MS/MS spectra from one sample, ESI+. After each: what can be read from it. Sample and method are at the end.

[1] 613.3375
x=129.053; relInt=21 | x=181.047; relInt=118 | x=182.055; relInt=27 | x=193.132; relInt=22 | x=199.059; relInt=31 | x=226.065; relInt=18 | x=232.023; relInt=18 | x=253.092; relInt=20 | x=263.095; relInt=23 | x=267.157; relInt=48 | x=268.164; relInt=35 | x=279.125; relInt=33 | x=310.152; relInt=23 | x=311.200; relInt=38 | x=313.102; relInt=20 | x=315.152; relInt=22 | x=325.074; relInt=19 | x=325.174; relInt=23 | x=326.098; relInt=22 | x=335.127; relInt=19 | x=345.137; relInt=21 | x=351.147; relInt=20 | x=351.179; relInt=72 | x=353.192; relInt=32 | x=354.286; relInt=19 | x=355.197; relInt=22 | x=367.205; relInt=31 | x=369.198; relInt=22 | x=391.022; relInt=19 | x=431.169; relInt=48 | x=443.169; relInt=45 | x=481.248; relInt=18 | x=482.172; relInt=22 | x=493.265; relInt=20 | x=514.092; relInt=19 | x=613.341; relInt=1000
Best ion formula, uncertain: C26H54NaO14+. Another ion of the same compound would help confirm this. Eluted at 2.9 min.

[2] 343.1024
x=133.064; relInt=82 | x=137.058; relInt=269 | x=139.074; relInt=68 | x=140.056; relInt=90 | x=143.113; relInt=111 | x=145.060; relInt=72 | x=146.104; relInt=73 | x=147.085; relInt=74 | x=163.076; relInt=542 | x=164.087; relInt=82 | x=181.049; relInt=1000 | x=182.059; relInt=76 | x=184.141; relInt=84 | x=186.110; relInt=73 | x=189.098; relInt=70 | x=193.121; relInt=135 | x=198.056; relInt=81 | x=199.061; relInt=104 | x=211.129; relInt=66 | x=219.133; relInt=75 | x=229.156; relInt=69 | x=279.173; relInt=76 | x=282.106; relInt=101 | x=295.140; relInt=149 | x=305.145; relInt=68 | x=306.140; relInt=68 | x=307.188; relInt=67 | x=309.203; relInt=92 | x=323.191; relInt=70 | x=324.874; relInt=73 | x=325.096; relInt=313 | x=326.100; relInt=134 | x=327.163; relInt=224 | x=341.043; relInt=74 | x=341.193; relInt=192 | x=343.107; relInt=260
Best ion formula, uncertain: C15H19O9+. This scan alone may not settle the call. Eluted at 2.9 min.
Fragment ions: 199.061 C9H11O5+; 193.121 C12H17O2+; 181.049 C9H9O4+; 163.076 C10H11O2+; 139.074 C8H11O2+; 137.058 C8H9O2+; 133.064 C9H9O+

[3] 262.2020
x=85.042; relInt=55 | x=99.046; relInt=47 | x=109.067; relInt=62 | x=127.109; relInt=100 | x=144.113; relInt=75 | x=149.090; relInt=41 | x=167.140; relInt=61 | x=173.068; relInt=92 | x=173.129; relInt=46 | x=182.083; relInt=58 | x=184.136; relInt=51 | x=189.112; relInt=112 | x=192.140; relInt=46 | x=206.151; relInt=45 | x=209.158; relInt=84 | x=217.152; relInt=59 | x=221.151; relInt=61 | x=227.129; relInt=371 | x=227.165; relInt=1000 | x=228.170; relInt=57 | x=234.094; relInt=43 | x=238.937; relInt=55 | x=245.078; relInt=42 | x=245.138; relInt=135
Ion C13H28NO4+, likely [M+NH4]+ of C13H24O4; structure open. This scan alone may not settle the call. Eluted at 2.9 min.
Fragment ions: 227.165 C13H23O3+ (loss of H2O + NH3); 189.112 C9H17O4+ (loss of C4H11N)

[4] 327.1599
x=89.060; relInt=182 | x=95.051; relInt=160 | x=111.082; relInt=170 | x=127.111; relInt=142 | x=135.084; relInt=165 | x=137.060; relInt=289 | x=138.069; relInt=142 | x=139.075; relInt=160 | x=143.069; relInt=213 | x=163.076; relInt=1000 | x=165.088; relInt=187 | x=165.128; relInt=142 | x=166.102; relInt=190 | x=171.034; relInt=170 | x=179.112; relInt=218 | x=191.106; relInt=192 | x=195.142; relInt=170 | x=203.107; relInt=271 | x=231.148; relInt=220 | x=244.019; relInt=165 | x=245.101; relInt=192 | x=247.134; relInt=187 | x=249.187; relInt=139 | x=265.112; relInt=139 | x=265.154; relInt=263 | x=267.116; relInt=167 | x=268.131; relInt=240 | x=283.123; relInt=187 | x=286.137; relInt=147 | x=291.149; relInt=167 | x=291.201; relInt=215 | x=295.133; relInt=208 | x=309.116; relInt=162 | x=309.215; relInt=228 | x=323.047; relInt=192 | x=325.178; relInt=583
Precursor loses CH4O to 295.133. Small ions: 89.060 C4H9O2+. Eluted at 3.0 min.

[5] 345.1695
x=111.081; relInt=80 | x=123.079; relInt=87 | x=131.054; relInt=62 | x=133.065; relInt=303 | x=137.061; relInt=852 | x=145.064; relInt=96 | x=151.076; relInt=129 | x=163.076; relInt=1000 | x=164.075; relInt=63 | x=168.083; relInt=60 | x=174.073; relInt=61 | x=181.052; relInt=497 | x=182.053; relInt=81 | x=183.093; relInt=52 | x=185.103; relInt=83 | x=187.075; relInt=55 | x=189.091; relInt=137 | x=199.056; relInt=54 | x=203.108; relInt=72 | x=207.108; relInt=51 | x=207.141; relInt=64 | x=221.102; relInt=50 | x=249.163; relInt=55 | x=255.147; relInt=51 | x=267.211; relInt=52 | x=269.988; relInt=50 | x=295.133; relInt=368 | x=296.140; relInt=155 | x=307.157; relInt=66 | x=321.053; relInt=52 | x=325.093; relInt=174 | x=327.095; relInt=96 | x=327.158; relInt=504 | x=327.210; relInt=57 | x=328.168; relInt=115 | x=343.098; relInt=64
[M+H-H2O]+ of C20H26O6; best candidate, uncertain: Secoisolariciresinol, COc1cc(CC(CO)C(CO)Cc2ccc(O)c(OC)c2)ccc1O. Class: Dibenzylbutane lignans. Eluted at 3.0 min.
Chance of each structure: Secoisolariciresinol, COc1cc(CC(CO)C(CO)Cc2ccc(O)c(OC)c2)ccc1O as [M+H-H2O]+ 0.56; 3,4-Divanillyltetrahydrofuran, COc1cc(CC2COCC2Cc2ccc(O)c(OC)c2)ccc1O as [M+H]+ 0.20; other 0.24
Fragment ions: 327.158 C20H23O4+ (loss of H2O); 295.133 C19H19O3+ (loss of CH6O2); 249.163 C19H21+ (loss of CH4O5); 189.091 C12H13O2+; 187.075 C12H11O2+; 163.076 C10H11O2+; 151.076 C9H11O2+; 145.064 C10H9O+; 133.065 C9H9O+; 123.079 C8H11O+; 111.081 C7H11O+

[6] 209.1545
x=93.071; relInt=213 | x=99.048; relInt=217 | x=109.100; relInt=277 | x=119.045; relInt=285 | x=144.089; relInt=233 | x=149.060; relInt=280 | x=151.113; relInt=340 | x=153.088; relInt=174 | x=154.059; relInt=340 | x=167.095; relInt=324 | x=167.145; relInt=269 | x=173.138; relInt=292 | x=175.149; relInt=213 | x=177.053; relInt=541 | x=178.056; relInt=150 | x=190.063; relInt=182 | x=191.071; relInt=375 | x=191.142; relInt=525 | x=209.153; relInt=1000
Best ion formula, uncertain: C13H21O2+. Eluted at 3.0 min.

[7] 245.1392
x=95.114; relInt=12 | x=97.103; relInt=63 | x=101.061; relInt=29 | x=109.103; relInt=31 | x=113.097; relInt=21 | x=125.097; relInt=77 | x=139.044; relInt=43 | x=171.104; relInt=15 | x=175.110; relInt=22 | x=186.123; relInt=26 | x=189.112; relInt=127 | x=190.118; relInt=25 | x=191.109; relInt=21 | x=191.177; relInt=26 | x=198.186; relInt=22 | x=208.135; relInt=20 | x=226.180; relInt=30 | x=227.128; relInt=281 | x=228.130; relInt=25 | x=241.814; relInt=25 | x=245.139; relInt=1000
Best ion formula, uncertain: C12H21O5+. This scan alone may not settle the call. Eluted at 3.0 min.
Fragment ions: 245.139 precursor; 227.128 C12H19O4+ (loss of H2O); 189.112 C9H17O4+ (loss of C3H4O); 125.097 C8H13O+; 113.097 C7H13O+; 101.061 C5H9O2+

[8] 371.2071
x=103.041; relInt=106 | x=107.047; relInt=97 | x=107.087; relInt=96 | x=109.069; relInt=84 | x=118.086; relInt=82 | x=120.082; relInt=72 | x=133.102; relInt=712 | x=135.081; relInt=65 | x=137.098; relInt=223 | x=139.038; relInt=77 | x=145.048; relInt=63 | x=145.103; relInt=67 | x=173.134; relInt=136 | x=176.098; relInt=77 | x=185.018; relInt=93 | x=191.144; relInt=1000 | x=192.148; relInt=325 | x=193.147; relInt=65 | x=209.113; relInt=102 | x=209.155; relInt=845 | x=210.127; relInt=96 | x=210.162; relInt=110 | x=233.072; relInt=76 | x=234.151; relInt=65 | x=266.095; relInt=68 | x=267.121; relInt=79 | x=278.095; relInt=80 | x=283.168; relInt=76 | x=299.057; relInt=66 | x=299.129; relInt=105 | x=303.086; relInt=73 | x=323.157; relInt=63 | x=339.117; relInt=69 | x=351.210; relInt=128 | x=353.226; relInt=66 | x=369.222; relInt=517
Best ion formula, uncertain: C19H31O7+. Eluted at 3.0 min.

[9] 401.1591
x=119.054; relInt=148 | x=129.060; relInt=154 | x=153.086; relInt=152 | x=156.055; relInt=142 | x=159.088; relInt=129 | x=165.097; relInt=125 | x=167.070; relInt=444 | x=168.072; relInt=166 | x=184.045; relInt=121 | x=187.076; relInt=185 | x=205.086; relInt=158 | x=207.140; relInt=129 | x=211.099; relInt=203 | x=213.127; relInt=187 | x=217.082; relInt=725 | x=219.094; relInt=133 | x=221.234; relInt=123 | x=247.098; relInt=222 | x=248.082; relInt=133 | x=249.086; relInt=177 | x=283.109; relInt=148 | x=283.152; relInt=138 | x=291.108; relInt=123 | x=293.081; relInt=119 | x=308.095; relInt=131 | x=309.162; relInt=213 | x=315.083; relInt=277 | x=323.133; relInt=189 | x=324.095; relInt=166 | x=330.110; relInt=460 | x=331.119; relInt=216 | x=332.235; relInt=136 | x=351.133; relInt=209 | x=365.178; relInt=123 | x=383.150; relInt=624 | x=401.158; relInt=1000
Composition C22H25O7+; not identified further. This scan alone may not settle the call. Some main peaks are unassigned, so the spectrum may be mixed. Eluted at 3.0 min.

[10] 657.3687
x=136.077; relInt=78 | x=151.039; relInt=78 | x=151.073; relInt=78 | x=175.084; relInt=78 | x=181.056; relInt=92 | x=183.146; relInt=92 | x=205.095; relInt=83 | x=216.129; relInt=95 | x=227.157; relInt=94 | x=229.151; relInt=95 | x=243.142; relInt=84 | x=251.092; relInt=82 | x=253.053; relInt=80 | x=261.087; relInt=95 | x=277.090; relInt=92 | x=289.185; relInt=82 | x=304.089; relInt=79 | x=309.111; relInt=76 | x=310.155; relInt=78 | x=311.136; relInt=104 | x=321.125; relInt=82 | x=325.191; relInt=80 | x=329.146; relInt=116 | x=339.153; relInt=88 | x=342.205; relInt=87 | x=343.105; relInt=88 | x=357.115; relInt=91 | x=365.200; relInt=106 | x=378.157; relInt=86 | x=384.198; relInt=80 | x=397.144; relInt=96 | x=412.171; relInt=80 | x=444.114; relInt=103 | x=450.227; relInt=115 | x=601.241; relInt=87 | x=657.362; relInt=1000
Best ion formula, uncertain: C28H58NaO15+. Another ion of the same compound would help confirm this. Eluted at 3.0 min.

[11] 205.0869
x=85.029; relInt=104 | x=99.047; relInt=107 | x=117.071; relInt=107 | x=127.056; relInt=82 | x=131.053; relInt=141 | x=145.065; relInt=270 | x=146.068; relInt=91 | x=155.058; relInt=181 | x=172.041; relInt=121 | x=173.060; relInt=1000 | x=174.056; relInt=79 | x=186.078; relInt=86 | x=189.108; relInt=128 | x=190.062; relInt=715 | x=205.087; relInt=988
Ion C12H13O3+, likely [M+H]+ of C12H12O3; structure open. This scan alone may not settle the call. Eluted at 3.1 min.
Fragment ions: 205.087 precursor; 173.060 C11H9O2+ (loss of CH4O); 145.065 C10H9O+ (loss of C2H4O2); 85.029 C4H5O2+

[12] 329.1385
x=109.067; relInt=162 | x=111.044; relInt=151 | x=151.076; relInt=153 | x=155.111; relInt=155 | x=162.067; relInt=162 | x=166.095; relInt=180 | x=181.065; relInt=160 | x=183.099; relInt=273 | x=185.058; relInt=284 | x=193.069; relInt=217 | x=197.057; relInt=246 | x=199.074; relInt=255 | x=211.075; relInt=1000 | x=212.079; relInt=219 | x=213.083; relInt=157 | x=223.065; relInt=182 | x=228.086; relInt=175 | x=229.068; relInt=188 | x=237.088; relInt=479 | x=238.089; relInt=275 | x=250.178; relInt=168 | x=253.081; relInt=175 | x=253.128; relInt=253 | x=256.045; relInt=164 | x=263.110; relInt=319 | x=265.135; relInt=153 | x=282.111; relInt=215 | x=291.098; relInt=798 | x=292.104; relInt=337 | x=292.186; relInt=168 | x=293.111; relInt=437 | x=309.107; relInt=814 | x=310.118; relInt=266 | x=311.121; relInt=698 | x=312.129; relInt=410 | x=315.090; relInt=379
Ion C19H21O5+, likely [M+H]+ of C19H20O5; structure open. Some main peaks are unassigned, so the spectrum may be mixed. Eluted at 3.1 min.

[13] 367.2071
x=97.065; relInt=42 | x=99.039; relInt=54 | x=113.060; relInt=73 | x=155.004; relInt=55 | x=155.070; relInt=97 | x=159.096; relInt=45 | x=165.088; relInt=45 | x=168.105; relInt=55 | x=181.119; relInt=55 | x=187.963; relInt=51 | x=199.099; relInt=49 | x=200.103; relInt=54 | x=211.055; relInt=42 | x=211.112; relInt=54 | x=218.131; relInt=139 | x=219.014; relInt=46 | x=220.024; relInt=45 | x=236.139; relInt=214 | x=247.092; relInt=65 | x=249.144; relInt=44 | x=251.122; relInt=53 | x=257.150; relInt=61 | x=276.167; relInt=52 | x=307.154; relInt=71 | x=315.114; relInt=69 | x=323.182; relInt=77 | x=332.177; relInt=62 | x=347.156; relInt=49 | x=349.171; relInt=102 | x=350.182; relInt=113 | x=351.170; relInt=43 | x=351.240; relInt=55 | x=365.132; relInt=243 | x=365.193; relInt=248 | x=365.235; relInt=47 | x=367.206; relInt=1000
Best ion formula, uncertain: C18H32NaO6+. This scan alone may not settle the call. Eluted at 3.1 min.

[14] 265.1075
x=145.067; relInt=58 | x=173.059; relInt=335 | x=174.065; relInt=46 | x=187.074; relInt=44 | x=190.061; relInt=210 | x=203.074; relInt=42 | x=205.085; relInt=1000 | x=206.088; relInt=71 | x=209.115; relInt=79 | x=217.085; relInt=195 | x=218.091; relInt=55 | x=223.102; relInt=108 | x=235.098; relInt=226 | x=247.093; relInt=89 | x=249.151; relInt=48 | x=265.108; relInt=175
Composition C14H17O5+; not identified further. This scan alone may not settle the call. Eluted at 3.1 min.
Fragment ions: 265.108 precursor; 217.085 C13H13O3+ (loss of CH4O2); 205.085 C12H13O3+ (loss of C2H4O2); 187.074 C12H11O2+ (loss of C2H6O3); 173.059 C11H9O2+ (loss of C3H8O3)

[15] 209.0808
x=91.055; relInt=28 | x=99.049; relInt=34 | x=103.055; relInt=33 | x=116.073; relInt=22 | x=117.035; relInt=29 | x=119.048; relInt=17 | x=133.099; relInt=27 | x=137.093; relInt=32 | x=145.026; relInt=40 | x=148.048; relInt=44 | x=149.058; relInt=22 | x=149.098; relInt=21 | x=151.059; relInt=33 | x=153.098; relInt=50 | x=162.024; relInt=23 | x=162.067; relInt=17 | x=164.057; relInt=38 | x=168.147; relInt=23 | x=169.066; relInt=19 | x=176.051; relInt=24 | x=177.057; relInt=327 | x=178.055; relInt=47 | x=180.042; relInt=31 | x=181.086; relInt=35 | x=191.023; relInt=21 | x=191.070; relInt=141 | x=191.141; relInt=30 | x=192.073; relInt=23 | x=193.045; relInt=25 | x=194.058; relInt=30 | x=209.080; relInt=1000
Composition C11H13O4+; not identified further. This scan alone may not settle the call. Eluted at 3.1 min.

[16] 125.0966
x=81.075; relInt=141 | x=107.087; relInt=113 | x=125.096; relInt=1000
Composition C8H13O+; not identified further. This scan alone may not settle the call. Eluted at 3.1 min.

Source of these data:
Species: Homo sapiens
Acquired on: maXis
Preparation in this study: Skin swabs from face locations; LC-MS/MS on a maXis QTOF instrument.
Treatment: Colgate facial cleanser
Time: day 1, 0 hours after first use
Material: facial skin swab
Project: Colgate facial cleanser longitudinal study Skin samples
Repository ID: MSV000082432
